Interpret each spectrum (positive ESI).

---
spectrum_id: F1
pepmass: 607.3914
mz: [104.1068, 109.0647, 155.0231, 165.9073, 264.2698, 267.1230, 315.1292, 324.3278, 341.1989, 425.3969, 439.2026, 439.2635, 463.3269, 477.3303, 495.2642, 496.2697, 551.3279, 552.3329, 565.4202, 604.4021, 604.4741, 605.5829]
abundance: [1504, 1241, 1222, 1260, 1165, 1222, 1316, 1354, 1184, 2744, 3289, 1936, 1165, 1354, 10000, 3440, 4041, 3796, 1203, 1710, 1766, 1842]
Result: Mass differences fit C4H8 to 551.3279. Fragments with one fitting formula: 104.1068 C5H14NO+. Retention time: 615 s.

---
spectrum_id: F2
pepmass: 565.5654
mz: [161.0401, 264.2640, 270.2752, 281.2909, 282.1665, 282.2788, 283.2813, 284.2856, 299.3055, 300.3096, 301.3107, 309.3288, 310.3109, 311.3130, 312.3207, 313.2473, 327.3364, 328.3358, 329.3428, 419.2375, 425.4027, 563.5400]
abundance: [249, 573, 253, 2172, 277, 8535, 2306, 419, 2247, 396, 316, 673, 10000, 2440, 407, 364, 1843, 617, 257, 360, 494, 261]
annotation: [null, null, null, null, null, "C18H36NO+", null, null, "C18H39N2O+", null, null, "C20H41N2+", "C20H40NO+", null, null, null, "C20H43N2O+", null, null, null, null, null]
Result: Likely N-[2-(hexadecanoylamino)ethyl]octadecanamide, CCCCCCCCCCCCCCCCCC(=O)NCCNC(=O)CCCCCCCCCCCCCCC or a close isomer (C36H72N2O2, [M+H]+). Retention time: 616 s.
Chance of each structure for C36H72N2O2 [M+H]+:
N-[2-(hexadecanoylamino)ethyl]octadecanamide, CCCCCCCCCCCCCCCCCC(=O)NCCNC(=O)CCCCCCCCCCCCCCC, p=0.72
something else, p=0.28

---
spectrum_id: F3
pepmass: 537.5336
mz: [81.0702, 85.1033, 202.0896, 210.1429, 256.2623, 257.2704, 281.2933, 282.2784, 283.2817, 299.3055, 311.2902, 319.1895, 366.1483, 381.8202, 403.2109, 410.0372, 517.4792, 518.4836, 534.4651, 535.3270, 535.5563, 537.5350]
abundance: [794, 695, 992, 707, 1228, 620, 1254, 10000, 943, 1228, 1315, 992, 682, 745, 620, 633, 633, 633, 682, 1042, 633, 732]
annotation: ["C6H9+", null, null, null, "C16H34NO+", null, "C18H37N2+", "C18H36NO+", null, "C18H39N2O+", null, null, null, null, null, null, null, null, null, null, null, "C34H69N2O2+ (precursor)"]
Result: Best ion formula, uncertain: C34H69N2O2+. Retention time: 617 s.
Chance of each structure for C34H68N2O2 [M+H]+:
N-[2-(hexadecanoylamino)ethyl]hexadecanamide, CCCCCCCCCCCCCCCC(=O)NCCNC(=O)CCCCCCCCCCCCCCC, p=0.38
something else, p=0.62

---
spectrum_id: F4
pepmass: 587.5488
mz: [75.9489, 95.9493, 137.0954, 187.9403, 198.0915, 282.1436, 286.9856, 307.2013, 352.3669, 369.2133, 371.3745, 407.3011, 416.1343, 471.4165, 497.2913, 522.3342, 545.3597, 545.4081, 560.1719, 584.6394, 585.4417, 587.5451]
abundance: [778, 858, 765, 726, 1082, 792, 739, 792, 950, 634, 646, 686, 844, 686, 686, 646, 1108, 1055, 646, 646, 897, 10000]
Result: The ion is C36H72N2NaO2+. This ion alone may not settle the call. Retention time: 622 s.

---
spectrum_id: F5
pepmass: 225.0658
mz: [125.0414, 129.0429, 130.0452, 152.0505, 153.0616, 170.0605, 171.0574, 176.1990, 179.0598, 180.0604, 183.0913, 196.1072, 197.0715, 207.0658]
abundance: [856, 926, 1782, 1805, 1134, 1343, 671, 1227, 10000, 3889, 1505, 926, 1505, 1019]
annotation: [null, null, null, "C11H6N+ loss of C2H3NO2", null, "C11H8NO+ loss of C2HNO", null, null, "C12H7N2+ loss of CH2O2", null, null, null, "C12H9N2O+ loss of CO", null]
Result: Tentatively phenazine-1-carboxylic acid, O=C(O)c1cccc2nc3ccccc3nc12 or a related isomer (C13H8N2O2, [M+H]+). Retention time: 623 s.
Chance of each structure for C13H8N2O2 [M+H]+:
phenazine-1-carboxylic acid, O=C(O)c1cccc2nc3ccccc3nc12, p=0.43
something else, p=0.57

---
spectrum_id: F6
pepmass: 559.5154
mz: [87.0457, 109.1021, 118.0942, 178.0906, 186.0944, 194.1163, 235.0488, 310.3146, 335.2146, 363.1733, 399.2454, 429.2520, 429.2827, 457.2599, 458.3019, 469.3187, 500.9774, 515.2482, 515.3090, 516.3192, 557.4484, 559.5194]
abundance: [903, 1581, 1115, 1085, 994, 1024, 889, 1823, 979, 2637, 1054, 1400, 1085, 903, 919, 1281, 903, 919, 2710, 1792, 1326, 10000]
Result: Best ion formula, uncertain: C34H68N2NaO2+. This ion alone may not settle the call. Retention time: 624 s.

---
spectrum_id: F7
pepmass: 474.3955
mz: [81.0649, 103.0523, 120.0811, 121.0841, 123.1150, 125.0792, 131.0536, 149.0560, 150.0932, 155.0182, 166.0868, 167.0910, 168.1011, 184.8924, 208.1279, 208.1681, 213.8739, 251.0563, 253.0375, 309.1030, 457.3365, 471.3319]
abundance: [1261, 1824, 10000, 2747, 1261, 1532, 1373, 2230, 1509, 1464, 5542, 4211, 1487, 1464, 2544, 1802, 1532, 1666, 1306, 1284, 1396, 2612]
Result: C30H52NO3+; most likely C30H51NO3 as [M+H]+. No structure assigned. Much of the strong signal is not assigned to this ion. Retention time: 625 s.

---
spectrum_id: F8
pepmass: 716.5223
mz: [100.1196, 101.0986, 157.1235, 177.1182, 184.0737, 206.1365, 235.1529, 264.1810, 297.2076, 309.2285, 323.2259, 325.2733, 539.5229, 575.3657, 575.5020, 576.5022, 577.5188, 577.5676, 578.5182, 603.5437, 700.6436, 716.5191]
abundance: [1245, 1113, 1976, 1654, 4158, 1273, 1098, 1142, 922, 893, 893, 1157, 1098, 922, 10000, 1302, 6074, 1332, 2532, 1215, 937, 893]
annotation: [null, null, "C9H17O2+", null, "C5H15NO4P+", null, "C11H23O5+", "C12H26NO5+", "C17H29O4+", null, null, "C20H37O3+", "C38H67O+", null, "C37H67O4+", "C36H66NO4+", "C37H69O4+", null, null, null, null, "C39H75NO8P+ (precursor)"]
Result: Best ion formula, uncertain: C39H75NO8P+. Class: Glycerophospholipids. Retention time: 628 s.

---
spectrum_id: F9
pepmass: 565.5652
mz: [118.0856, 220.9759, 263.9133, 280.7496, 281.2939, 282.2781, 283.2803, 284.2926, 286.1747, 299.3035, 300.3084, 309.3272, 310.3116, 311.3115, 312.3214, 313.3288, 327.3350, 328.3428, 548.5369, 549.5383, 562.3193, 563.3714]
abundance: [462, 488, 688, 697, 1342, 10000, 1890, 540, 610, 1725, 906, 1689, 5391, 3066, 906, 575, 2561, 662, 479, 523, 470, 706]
annotation: ["C5H12NO2+", null, null, null, "C18H37N2+", "C18H36NO+", null, "C18H38NO+", null, "C18H39N2O+", null, "C20H41N2+", "C20H40NO+", null, null, null, "C20H43N2O+", null, "C36H70NO2+ loss of NH3", "C35H69N2O2+ loss of CH4", null, null]
Result: Likely N-[2-(hexadecanoylamino)ethyl]octadecanamide, CCCCCCCCCCCCCCCCCC(=O)NCCNC(=O)CCCCCCCCCCCCCCC or a close isomer (C36H72N2O2, [M+H]+). Class: Fatty Acyls. Retention time: 648 s.
Chance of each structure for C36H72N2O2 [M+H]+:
N-[2-(hexadecanoylamino)ethyl]octadecanamide, CCCCCCCCCCCCCCCCCC(=O)NCCNC(=O)CCCCCCCCCCCCCCC, p=0.74
something else, p=0.26

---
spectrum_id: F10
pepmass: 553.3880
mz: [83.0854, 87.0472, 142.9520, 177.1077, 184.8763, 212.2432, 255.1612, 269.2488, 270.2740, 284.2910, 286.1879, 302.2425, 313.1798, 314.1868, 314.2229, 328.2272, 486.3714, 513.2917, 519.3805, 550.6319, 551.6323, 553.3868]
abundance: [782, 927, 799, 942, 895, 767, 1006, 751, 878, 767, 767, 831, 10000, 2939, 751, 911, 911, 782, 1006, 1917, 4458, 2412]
annotation: ["C6H11+", null, null, null, null, null, "C14H23O4+", "C17H33O2+", null, null, null, null, null, null, null, null, null, null, null, null, null, "C33H54NaO5+ (precursor)"]
Result: Tentatively vitamin e succinate, Cc1c(C)c2c(c(C)c1OC(=O)CCC(=O)O)CCC(C)(CCCC(C)CCCC(C)CCCC(C)C)O2 or a related isomer (C33H54O5, [M+Na]+). Retention time: 653 s.
Chance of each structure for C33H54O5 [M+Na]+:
vitamin e succinate, Cc1c(C)c2c(c(C)c1OC(=O)CCC(=O)O)CCC(C)(CCCC(C)CCCC(C)CCCC(C)C)O2, p=0.57
something else, p=0.43

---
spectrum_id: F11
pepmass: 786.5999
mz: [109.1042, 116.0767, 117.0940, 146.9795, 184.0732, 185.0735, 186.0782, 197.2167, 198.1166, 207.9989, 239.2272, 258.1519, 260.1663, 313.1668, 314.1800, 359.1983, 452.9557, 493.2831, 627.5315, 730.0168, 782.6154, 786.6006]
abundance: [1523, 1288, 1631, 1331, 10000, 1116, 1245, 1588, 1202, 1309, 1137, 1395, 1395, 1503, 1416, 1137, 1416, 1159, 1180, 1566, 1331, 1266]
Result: Best ion formula, uncertain: C44H85NO8P+. Retention time: 656 s.

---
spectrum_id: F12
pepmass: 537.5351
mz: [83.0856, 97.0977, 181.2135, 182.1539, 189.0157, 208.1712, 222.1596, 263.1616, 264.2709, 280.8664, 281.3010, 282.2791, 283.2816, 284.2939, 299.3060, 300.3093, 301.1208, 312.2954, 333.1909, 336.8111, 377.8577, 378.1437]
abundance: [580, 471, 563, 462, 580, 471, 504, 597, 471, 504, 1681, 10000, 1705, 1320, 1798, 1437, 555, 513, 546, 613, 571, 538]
annotation: ["C6H11+", null, null, "C11H20NO+", null, "C13H22NO+", null, null, "C18H34N+", null, null, "C18H36NO+", null, "C18H38NO+", "C18H39N2O+", null, null, null, null, null, null, null]
Result: C34H69N2O2+; most likely C34H68N2O2 as [M+H]+. No structure assigned. Class: Fatty Acyls. Retention time: 664 s.
Chance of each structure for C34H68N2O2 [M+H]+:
N-[2-(hexadecanoylamino)ethyl]hexadecanamide, CCCCCCCCCCCCCCCC(=O)NCCNC(=O)CCCCCCCCCCCCCCC, p=0.29
2-hexyl-N-[2-(2-hexyldecanoylamino)ethyl]decanamide, CCCCCCCCC(CCCCCC)C(=O)NCCNC(=O)C(CCCCCC)CCCCCCCC, p=0.05
something else, p=0.66

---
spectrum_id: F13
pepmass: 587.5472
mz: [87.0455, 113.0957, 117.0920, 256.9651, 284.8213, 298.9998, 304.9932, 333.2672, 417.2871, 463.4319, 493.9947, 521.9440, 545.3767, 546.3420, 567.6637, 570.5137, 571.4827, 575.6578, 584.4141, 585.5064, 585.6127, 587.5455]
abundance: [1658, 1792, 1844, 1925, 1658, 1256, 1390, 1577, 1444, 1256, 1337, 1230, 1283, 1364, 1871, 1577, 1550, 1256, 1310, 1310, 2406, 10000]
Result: Best ion formula, uncertain: C36H72N2NaO2+. This ion alone may not settle the call. Much of the strong signal is not assigned to this ion. Retention time: 665 s.

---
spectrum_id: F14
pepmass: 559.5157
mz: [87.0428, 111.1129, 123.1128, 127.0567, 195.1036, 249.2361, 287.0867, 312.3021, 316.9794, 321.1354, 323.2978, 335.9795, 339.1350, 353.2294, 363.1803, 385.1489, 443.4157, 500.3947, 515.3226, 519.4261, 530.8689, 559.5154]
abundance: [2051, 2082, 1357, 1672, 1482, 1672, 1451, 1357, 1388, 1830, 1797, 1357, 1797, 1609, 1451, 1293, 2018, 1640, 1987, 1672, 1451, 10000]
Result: Best ion formula, uncertain: C34H68N2NaO2+. This ion alone may not settle the call. Retention time: 666 s.

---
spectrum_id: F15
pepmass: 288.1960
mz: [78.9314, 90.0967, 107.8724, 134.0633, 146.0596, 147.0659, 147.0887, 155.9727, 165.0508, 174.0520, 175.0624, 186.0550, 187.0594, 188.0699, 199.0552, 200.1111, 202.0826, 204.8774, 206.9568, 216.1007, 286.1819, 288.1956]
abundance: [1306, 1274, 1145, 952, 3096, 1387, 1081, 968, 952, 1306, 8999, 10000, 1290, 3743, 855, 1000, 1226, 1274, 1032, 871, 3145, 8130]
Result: The ion is C18H26NO2+. Retention time: 671 s.

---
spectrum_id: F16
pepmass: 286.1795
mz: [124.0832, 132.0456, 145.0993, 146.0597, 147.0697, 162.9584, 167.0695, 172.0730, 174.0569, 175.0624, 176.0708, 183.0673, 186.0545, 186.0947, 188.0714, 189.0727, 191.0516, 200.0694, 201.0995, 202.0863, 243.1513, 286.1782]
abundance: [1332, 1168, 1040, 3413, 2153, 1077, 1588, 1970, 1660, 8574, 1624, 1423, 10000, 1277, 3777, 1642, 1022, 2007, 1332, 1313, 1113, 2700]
annotation: [null, "C8H6NO+", null, "C9H8NO+", null, null, null, null, null, null, "C10H10NO2+", null, "C11H8NO2+", null, "C11H10NO2+ loss of C7H14", null, null, "C12H10NO2+ loss of C6H14", null, "C12H12NO2+ loss of C6H12", null, "C18H24NO2+ (precursor)"]
Result: C18H24NO2+; most likely C18H23NO2 as [M+H]+. No structure assigned. Retention time: 693 s.

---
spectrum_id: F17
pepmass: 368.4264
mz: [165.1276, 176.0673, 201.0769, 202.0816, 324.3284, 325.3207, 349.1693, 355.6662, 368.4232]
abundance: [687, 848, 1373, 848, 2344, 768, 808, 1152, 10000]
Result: Best ion formula, uncertain: C25H54N+. A better scan would help confirm this. Retention time: 695 s.

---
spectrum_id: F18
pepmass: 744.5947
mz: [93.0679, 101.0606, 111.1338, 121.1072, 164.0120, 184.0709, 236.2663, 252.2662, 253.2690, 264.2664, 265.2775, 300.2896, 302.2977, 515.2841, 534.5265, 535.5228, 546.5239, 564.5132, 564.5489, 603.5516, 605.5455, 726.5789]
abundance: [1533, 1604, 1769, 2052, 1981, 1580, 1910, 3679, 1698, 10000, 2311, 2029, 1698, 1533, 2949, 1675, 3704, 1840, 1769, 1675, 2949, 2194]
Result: Fragments with one fitting formula: 101.0606 C5H9O2+. Retention time: 703 s.

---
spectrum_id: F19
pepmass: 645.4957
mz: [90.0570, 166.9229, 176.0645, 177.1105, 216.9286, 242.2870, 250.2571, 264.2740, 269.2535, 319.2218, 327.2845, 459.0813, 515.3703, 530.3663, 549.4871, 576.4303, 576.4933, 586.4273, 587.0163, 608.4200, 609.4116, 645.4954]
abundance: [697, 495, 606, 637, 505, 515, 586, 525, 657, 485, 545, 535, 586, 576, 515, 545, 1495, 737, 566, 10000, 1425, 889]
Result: Best ion formula, uncertain: C35H70N2O6P+. A better scan would help confirm this. Much of the strong signal is not assigned to this ion. Retention time: 707 s.

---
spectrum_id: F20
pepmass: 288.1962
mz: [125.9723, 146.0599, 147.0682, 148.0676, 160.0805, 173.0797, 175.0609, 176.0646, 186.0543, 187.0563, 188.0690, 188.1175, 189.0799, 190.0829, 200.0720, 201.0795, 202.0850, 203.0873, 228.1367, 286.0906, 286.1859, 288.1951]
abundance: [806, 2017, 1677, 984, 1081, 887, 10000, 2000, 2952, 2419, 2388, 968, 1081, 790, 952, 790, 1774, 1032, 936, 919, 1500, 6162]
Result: The ion is C18H26NO2+. Much of the strong signal is not assigned to this ion. Retention time: 708 s.

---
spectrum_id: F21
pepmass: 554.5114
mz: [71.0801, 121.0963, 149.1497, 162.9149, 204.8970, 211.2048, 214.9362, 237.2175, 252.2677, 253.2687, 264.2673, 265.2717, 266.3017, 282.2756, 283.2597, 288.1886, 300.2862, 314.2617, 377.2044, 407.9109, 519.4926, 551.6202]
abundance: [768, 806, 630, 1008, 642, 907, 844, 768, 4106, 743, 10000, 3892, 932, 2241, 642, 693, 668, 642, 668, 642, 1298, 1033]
annotation: [null, null, null, null, null, "C14H27O+", null, null, "C17H34N+", null, "C18H34N+", null, null, null, null, null, null, null, null, null, null, null]
Result: Likely the lipid Cer 34:1;O3 (C34H67NO4, [M+H]+). Retention time: 712 s.

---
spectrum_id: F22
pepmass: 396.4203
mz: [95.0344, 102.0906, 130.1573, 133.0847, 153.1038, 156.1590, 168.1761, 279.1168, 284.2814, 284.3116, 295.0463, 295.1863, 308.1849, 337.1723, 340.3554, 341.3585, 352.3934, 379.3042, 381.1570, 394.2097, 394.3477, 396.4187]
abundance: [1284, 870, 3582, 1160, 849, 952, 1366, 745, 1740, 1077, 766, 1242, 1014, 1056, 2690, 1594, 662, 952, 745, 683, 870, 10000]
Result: Best ion formula, uncertain: C26H54NO+. Retention time: 725 s.

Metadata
Source given for the study: Homo sapiens
Mass spectrometer: maXis
Preparation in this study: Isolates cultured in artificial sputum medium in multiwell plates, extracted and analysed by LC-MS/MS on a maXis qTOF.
Material: culture
Medium: artificial sputum medium
Study: CF Strains ASM Media
MassIVE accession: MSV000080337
